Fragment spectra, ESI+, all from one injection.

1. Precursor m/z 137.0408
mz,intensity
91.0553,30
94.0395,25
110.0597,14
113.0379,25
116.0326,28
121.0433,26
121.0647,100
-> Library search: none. No confident formula. Observed at 34 s.

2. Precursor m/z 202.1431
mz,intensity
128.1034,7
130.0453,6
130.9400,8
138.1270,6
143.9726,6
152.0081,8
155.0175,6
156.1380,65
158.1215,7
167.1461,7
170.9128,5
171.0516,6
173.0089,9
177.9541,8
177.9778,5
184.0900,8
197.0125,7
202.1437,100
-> C10H20NO3+; most likely C10H19NO3 as [M+H]+. No structure assigned. Observed at 46 s.

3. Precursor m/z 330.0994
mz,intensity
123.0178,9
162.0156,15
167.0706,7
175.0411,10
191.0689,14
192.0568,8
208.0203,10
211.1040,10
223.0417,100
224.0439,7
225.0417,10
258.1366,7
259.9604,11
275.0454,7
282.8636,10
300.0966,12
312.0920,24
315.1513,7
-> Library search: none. No confident formula. Fragments with one fitting formula: 123.0178 C5H3N2O2+. Observed at 116 s.

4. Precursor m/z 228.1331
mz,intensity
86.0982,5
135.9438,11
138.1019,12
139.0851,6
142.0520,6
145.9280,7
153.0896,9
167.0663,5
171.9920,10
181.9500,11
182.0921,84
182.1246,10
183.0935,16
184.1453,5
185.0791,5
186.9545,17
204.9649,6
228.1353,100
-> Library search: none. Tentative formulas, best first: C10H18N3O3+ (40% of fragment height). Mass differences fit C2H6O to 182.0921. Fragments with one fitting formula: 138.1019 C7H12N3+. Observed at 126 s.

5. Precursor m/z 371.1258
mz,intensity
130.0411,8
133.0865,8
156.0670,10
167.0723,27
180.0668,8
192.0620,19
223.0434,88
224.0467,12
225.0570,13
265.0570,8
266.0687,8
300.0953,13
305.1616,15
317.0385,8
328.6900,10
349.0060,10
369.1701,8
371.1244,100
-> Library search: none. No confident formula. Observed at 128 s.

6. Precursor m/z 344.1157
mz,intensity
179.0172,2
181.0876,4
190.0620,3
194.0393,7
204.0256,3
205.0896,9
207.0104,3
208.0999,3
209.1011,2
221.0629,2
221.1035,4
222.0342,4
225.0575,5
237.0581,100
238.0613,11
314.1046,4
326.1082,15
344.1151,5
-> Likely calcium adduct ion: CaC17H22NO4+. Confidence 0.51. Observed at 135 s.

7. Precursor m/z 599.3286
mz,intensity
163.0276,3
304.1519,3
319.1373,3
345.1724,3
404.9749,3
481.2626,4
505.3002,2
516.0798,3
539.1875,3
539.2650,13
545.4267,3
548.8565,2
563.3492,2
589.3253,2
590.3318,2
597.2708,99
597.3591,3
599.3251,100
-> Ion formula probably C25H52NaO14+. This ion alone may not settle the call. Observed at 185 s.

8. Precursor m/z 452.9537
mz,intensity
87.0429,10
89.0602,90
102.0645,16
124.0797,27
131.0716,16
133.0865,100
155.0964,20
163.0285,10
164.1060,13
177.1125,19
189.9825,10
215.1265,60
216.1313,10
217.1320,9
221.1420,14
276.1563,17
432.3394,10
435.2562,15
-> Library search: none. No confident formula. Fragments with one fitting formula: 89.0602 C4H9O2+, 87.0429 C4H7O2+. Often a marker: 89.0602 (polyethylene glycol unit); isomers are possible. Observed at 231 s.

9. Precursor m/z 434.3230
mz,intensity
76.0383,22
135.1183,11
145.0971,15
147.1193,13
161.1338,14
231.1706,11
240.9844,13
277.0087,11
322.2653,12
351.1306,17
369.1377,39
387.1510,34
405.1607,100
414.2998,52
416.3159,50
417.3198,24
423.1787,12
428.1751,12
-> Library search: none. No confident formula. Fragments with one fitting formula: 76.0383 C2H6NO2+. Observed at 325 s.

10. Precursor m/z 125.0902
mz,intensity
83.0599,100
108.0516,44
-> Ion formula probably C6H10N3+. What was isolated is the M+1 isotope of that ion. Confidence 0.71. Observed at 430 s.

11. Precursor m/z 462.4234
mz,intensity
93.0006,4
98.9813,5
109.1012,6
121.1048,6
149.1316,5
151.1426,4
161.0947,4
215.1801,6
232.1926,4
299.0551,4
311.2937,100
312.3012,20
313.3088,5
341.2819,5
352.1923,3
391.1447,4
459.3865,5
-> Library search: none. No confident formula. Fragments with one fitting formula: 149.1316 C11H17+, 109.1012 C8H13+. Observed at 492 s.

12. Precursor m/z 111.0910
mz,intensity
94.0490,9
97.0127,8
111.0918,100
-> Ion formula C6H11N2+; adduct and structure open. This scan alone may not settle the call. Observed at 584 s.

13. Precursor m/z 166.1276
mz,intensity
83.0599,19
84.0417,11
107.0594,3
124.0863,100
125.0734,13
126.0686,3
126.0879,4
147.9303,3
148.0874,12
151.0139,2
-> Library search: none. No confident formula. Observed at 596 s.

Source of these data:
Species: Homo sapiens
Acquired on: maXis impact HD
Method: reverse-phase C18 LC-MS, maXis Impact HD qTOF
Extract: 90% ethanol-water
Material: stool (fecal swab)
Study: American Gut Phase 1 - Metabolomics
Accession: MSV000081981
